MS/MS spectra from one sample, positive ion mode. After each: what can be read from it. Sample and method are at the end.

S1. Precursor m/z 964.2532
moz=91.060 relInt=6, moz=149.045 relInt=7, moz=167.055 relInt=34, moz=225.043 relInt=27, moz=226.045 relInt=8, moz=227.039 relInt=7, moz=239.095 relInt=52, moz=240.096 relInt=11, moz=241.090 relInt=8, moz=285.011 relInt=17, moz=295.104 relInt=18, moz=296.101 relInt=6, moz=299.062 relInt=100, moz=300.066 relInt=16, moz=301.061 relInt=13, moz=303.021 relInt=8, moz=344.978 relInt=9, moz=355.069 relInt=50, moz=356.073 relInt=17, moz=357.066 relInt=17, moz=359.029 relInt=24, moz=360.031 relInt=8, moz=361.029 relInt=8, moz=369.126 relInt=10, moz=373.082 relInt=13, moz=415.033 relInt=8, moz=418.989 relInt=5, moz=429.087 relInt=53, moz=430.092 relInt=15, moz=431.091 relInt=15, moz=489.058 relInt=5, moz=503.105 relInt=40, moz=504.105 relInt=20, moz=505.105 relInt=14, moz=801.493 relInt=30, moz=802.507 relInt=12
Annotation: Reads as siloxane background ion. Observed at 774 s.

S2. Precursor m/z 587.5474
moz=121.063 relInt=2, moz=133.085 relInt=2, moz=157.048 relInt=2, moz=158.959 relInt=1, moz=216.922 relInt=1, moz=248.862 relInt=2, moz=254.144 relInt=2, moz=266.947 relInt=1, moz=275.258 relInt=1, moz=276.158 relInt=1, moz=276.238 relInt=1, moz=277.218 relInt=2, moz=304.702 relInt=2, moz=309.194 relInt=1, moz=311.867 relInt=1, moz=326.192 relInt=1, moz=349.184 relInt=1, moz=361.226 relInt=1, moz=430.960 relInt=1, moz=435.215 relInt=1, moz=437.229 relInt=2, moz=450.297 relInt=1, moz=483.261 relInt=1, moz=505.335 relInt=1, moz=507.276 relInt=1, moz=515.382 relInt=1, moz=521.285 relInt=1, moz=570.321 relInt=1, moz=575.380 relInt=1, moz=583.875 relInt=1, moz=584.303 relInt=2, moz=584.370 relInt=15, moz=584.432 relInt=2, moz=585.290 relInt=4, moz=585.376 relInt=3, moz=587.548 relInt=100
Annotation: Composition C36H72N2NaO2+; not identified further. This ion alone may not settle the call. Observed at 825 s.

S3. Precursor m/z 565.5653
moz=133.089 relInt=5, moz=165.085 relInt=3, moz=221.140 relInt=4, moz=263.093 relInt=2, moz=277.156 relInt=2, moz=281.295 relInt=14 id=C18H37N2+, moz=282.278 relInt=74 id=C18H36NO+, moz=283.283 relInt=14, moz=284.276 relInt=2, moz=298.679 relInt=2, moz=299.307 relInt=16 id=C18H39N2O+, moz=300.305 relInt=3, moz=301.304 relInt=2, moz=309.324 relInt=22 id=C20H41N2+, moz=309.359 relInt=3, moz=310.262 relInt=3, moz=310.308 relInt=70 id=C20H40NO+, moz=311.315 relInt=28, moz=312.315 relInt=3, moz=326.209 relInt=2, moz=327.334 relInt=12 id=C20H43N2O+, moz=327.919 relInt=2, moz=328.335 relInt=5, moz=342.225 relInt=2, moz=389.216 relInt=3, moz=392.246 relInt=2, moz=397.925 relInt=2, moz=499.796 relInt=2, moz=519.454 relInt=3, moz=547.303 relInt=2, moz=547.346 relInt=5, moz=554.364 relInt=2, moz=559.619 relInt=2, moz=563.344 relInt=4, moz=563.848 relInt=9, moz=565.567 relInt=100 id=C36H73N2O2+ (precursor)
Annotation: [M+H]+ of C36H72N2O2; probably N-[2-(hexadecanoylamino)ethyl]octadecanamide, CCCCCCCCCCCCCCCCCC(=O)NCCNC(=O)CCCCCCCCCCCCCCC or a near isomer. Observed at 824 s.
Structure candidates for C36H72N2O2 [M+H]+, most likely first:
N-[2-(hexadecanoylamino)ethyl]octadecanamide, CCCCCCCCCCCCCCCCCC(=O)NCCNC(=O)CCCCCCCCCCCCCCC: 71%
none of these: 29%

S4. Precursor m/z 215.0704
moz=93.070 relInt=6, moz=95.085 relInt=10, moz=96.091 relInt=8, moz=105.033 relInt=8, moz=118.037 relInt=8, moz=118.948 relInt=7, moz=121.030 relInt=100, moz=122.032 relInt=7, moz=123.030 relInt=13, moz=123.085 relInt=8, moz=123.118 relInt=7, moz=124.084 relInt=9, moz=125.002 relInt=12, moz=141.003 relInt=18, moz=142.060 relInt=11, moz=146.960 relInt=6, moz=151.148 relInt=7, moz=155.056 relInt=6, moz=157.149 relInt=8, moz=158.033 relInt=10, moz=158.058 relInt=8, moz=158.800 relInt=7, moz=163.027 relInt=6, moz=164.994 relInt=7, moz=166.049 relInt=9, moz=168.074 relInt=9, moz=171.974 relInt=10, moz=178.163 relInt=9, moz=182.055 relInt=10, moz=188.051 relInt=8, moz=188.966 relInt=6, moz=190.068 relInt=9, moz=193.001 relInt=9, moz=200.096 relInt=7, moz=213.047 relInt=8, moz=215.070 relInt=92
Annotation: Tentative composition C13H11O3+. A better scan would help confirm this. Observed at 901 s.

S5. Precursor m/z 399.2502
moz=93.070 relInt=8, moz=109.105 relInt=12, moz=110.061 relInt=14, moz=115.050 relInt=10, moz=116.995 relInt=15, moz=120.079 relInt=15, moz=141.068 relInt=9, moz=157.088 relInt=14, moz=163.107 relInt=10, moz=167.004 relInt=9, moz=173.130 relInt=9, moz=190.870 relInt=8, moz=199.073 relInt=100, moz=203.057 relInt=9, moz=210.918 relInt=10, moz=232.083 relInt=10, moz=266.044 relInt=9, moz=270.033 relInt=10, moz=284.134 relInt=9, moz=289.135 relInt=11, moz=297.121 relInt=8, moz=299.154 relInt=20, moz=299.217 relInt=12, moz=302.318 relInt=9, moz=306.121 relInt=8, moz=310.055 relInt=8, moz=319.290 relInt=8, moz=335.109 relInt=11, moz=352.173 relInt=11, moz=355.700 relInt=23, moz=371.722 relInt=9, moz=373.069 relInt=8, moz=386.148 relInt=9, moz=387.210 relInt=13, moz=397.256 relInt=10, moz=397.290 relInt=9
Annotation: Tentatively Tri(butoxyethyl)phosphate, CCCCOCCOP(=O)(OCCOCCCC)OCCOCCCC (C18H39O7P, [M+H]+). Observed at 901 s.

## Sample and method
Mass spectrometer: maXis 4G
Run type: blank
Study: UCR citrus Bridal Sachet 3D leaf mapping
